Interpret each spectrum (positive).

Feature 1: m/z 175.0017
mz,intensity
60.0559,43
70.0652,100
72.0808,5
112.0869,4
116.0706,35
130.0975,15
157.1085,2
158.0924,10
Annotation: Ion formula probably C5H4KN4O+. This ion alone may not settle the call. Much of the strong signal is not assigned to this ion. Observed at 0.3 min.

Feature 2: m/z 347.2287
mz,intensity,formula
60.0447,11,C2H6NO+
70.0652,14,C4H8N+
72.0808,38,C4H10N+
74.0601,11,C3H8NO+
84.0444,14,C4H6NO+
84.0808,84,C5H10N+
86.0964,46,C5H12N+
101.0711,13,C4H9N2O+
128.1070,16,C7H14NO+
129.1023,38,C6H13N2O+
130.0864,46,C6H12NO2+
136.0618,12,
137.0661,7,
147.1128,61,C6H15N2O2+
173.1286,60,C8H17N2O2+
199.9908,15,
201.1234,7,C9H17N2O3+
347.2292,100,C15H31N4O5+ precursor
Annotation: [M+H]+ of C15H30N4O5; a weak lead is serylisoleucyllysine, CCC(C)C(NC(=O)C(N)CO)C(=O)NC(CCCCN)C(=O)O or something close to it. Likely class: Polypeptides. Observed at 0.4 min.
Ranked candidates for C15H30N4O5 [M+H]+: isoleucylseryllysine, CCC(C)C(N)C(=O)NC(CO)C(=O)NC(CCCCN)C(=O)O (13%); Leu-Ser-Lys, CC(C)CC(N)C(=O)NC(CO)C(=O)NC(CCCCN)C(=O)O (9%); serylisoleucyllysine, CCC(C)C(NC(=O)C(N)CO)C(=O)NC(CCCCN)C(=O)O (6%); serylleucyllysine, CC(C)CC(NC(=O)C(N)CO)C(=O)NC(CCCCN)C(=O)O (5%); something else (67%)

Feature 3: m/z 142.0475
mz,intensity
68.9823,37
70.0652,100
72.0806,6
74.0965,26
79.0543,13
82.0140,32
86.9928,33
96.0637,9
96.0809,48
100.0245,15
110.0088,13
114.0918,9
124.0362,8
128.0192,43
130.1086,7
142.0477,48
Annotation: Ion formula probably C4H9NNaO3+. Observed at 0.3 min.

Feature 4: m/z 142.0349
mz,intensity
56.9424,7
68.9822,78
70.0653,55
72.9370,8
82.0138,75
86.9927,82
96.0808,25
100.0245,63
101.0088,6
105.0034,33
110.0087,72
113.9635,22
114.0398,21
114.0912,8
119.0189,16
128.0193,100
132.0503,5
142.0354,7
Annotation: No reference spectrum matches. No confident formula. Precursor loses CO to 114.0398, CH4O to 110.0087, C2H2O to 100.0245, C2H4O2 to 82.0138. Observed at 0.3 min.

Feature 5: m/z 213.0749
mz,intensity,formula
70.0652,28,C4H8N+
94.9297,20,
95.0605,6,C5H7N2+
110.0714,74,C5H8N3+
122.0714,10,C6H8N3+ loss of H6KNO2
138.9641,9,
156.0769,36,C6H10N3O2+ loss of H4KN
156.9747,26,
167.0933,7,
169.0587,7,
170.9906,5,
178.0612,5,
182.8824,5,
182.9908,10,
195.0646,15,C6H12KN4O+ loss of H2O
195.0878,11,
196.0484,100,C6H11KN3O2+ loss of NH3
213.0729,74,C6H14KN4O2+ precursor
Annotation: [M+K]+ of C6H14N4O2; a weak lead is Arginine, NC(N)=NCCCC(N)C(=O)O or something close to it. Likely class: Carboxylic acids and derivatives. This scan alone may not settle the call. Observed at 0.3 min.
Ranked candidates for C6H14N4O2 [M+K]+: Arginine, NC(N)=NCCCC(N)C(=O)O (30%); something else (70%)

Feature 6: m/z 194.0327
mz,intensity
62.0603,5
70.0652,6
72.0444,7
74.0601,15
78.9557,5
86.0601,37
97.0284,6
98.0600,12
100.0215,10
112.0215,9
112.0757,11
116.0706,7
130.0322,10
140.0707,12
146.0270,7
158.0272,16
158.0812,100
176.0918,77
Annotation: Ion formula C6H9KN3O2+; adduct and structure open. This ion alone may not settle the call. Much of the strong signal is not assigned to this ion. Observed at 0.3 min.

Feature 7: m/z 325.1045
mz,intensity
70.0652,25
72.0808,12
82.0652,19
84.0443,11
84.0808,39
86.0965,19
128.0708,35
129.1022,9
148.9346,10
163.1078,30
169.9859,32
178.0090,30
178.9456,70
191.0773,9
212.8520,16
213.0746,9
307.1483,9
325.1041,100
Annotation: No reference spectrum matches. No confident formula. Small ions: 129.1022 C6H13N2O+, 128.0708 C6H10NO2+, 86.0965 C5H12N+, 84.0808 C5H10N+, 84.0443 C4H6NO+, 82.0652 C5H8N+, 72.0808 C4H10N+, 70.0652 C4H8N+. Observed at 0.4 min.

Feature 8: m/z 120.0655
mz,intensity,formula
56.0498,35,C3H6N+ loss of CH2O2 + H2O
58.0653,5,C3H8N+ loss of CH2O3
59.0732,5,
60.0446,26,C2H6NO+ loss of C2H4O2
60.0811,2,
72.0809,3,
74.0600,52,C3H8NO+ loss of CH2O2
84.0444,3,
102.0550,15,C4H8NO2+ loss of H2O
102.0913,100,
120.0655,4,C4H10NO3+ precursor
Annotation: [M+H]+ of C4H9NO3, probably threonine, CC(O)C(N)C(=O)O. Observed at 0.3 min.
Ranked candidates for C4H9NO3 [M+H]+: threonine, CC(O)C(N)C(=O)O (81%); something else (19%)

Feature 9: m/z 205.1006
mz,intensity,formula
56.0498,2,
60.0447,5,C2H6NO+
60.0810,100,C3H10N+
72.0808,15,C4H10N+
74.0059,4,
84.0444,2,
84.0808,5,C5H10N+
85.0106,7,C4H5S+
85.0284,20,C4H5O2+
86.0317,15,
100.0215,91,C4H6NS+
102.0372,11,C4H8NS+
102.0549,6,C4H8NO2+
118.0320,5,C4H8NOS+ loss of C4H9NO
118.0860,3,
146.0270,62,C5H8NO2S+ loss of C3H9N
205.1007,19,C8H17N2O2S+ precursor
Annotation: Ion formula probably C8H17N2O2S+. Observed at 0.4 min.
Ranked candidates for C8H17N2O2S [M]+: C[N+](C)(C)CC1NC(C(=O)O)CS1 (in silico) (17%); something else (83%)

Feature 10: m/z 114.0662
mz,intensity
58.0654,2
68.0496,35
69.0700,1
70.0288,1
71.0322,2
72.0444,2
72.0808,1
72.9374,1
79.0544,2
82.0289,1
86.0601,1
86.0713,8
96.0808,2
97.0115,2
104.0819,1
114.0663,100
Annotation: Ion formula C4H8N3O+; adduct and structure open. Observed at 0.4 min.

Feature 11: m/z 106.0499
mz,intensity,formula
60.0447,100,C2H6NO+ loss of CH2O2
60.0810,6,
70.0289,2,
88.0393,14,C3H6NO2+ loss of H2O
106.0499,4,C3H8NO3+ precursor
Annotation: [M+H]+ of C3H7NO3, probably SERINE, NC(CO)C(=O)O. Observed at 0.4 min.
Ranked candidates for C3H7NO3 [M+H]+: SERINE, NC(CO)C(=O)O (81%); something else (19%)

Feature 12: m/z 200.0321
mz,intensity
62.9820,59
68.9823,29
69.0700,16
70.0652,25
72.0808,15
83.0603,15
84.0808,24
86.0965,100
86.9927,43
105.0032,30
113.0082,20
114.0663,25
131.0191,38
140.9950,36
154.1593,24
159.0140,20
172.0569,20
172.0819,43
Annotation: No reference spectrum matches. No confident formula. Small ions: 83.0603 C4H7N2+. Observed at 0.3 min.

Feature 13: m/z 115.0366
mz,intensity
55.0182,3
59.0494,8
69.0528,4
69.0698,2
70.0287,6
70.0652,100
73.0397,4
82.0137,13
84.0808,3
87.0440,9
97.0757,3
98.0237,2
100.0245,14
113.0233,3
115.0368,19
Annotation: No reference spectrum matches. No confident formula. Small ions: 70.0287 C3H4NO+, 59.0494 C3H7O+. Observed at 0.3 min.

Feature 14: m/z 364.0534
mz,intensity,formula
84.0808,6,C5H10N+
86.0964,25,C5H12N+
104.1070,100,C5H14NO+
112.8957,3,
164.9300,5,
169.9853,4,
180.9043,21,
185.9597,6,
194.9196,5,
210.8937,7,
214.0063,3,
216.9491,6,
221.0184,28,
229.9800,9,
236.9926,18,C5H11KO6P+
280.0919,51,C8H20NNaO6P+ loss of CHKO2
296.0658,98,C8H20KNO6P+ loss of CHNaO2
327.9006,2,
Annotation: Ion formula probably C9H21KNNaO8P+. This ion alone may not settle the call. Observed at 0.3 min.

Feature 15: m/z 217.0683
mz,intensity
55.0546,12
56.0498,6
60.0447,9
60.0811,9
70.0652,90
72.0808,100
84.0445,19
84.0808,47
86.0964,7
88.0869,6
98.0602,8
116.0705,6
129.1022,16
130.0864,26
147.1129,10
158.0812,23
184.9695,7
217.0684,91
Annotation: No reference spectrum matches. No confident formula. Small ions: 98.0602 C5H8NO+, 84.0445 C4H6NO+, 70.0652 C4H8N+, 60.0447 C2H6NO+, 56.0498 C3H6N+, 55.0546 C4H7+. Observed at 0.4 min.

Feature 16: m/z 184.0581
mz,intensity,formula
60.0810,11,C3H10N+
70.0652,15,C4H8N+
71.0730,5,
86.0964,52,
98.9841,9,
104.1070,2,
124.9999,47,
125.0206,18,C4H6NaO3+ loss of C2H5NO
139.0367,5,C5H8NaO3+ loss of CH3NO
152.0318,5,C5H7NNaO3+ loss of CH4O
156.0502,3,
166.0474,100,C6H9NNaO3+ loss of H2O
184.0578,24,C6H11NNaO4+ precursor
Annotation: Ion formula probably C6H11NNaO4+. Observed at 0.3 min.
Ranked candidates for C6H11NO4 [M+Na]+: Glutamic acid gamma methyl ester, COC(=O)CCC(N)C(=O)O (34%); something else (66%)

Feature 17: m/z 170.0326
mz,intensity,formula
96.0682,4,
101.0197,6,
109.0764,3,
110.0717,5,
119.0300,6,
124.0868,21,
129.0146,7,
147.0249,3,
152.0220,100,C4H7KN3O+ loss of H2O
170.0323,54,C4H9KN3O2+ precursor
Annotation: [M+K]+ of C4H9N3O2, probably Creatine, CN(CC(=O)O)C(=N)N. This ion alone may not settle the call. Observed at 0.3 min.

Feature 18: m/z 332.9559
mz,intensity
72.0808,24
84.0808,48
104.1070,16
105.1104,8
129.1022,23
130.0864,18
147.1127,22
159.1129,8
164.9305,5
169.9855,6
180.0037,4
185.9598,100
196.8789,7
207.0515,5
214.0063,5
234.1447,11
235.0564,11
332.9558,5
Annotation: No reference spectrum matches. No confident formula. Small ions: 130.0864 C6H12NO2+, 129.1022 C6H13N2O+, 104.1070 C5H14NO+, 84.0808 C5H10N+, 72.0808 C4H10N+. Observed at 0.3 min.

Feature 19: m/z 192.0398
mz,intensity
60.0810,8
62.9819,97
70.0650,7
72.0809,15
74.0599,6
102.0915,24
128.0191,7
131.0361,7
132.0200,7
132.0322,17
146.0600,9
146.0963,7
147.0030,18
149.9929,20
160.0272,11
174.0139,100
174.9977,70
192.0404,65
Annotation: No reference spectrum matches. No confident formula. Precursor loses C3H6 to 149.9929. Observed at 0.3 min.

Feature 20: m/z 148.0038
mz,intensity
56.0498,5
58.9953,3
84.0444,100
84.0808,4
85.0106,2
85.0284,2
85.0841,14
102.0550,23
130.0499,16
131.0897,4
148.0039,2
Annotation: Ion formula C2H7NNaO3S+; adduct and structure open. This ion alone may not settle the call. Much of the strong signal is not assigned to this ion. Observed at 0.3 min.

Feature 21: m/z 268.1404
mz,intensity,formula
86.0964,17,C5H12N+
132.1020,11,C6H14NO2+
136.0619,7,C5H6N5+
137.0458,100,C5H5N4O+
164.9884,2,
222.0014,2,
Annotation: C11H18N5O3+; most likely C11H17N5O3 as [M+H]+. No structure assigned. Observed at 0.4 min.

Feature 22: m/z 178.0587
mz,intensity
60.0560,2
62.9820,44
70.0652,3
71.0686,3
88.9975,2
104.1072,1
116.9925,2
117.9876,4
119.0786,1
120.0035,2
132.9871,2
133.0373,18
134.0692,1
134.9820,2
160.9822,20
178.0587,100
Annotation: Ion formula C6H9N3NaO2+; adduct and structure open. Observed at 0.3 min.

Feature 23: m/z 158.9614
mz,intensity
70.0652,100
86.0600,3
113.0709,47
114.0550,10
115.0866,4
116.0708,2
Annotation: Likely iron adduct ion: FeC3H5NO3+. This scan alone may not settle the call. Observed at 0.2 min.

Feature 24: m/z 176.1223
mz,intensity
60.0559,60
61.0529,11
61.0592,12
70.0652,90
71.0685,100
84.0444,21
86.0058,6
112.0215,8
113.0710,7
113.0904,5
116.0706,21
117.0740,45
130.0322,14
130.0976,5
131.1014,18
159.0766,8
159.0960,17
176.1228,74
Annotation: Ion formula C6H15N4O2+; adduct and structure open. The selected precursor is its M+1 isotope peak. Observed at 0.4 min.

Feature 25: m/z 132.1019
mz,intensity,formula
69.0700,5,C5H9+ loss of CH5NO2
86.0964,100,C5H12N+ loss of CH2O2
87.0553,2,
90.0550,47,C3H8NO2+ loss of C3H6
Annotation: [M+H]+ of C6H13NO2; a weak lead is Leucine, CC(C)CC(N)C(=O)O or something close to it. Observed at 0.4 min.
Ranked candidates for C6H13NO2 [M+H]+: Leucine, CC(C)CC(N)C(=O)O (55%); Isoleucine, CCC(C)C(N)C(=O)O (6%); something else (39%)

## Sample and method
Species: Mus musculus
Mass spectrometer: Q Exactive
Health: Chagas disease
Setting: ileum
Time: 89 days post infection
Method: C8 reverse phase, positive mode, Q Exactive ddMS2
Treatment: Trypanosoma cruzi infection
Distance from anus: 15 cm
Material: small intestine tissue
Data set: Mice GIMap Small-Intestine Positive
Repository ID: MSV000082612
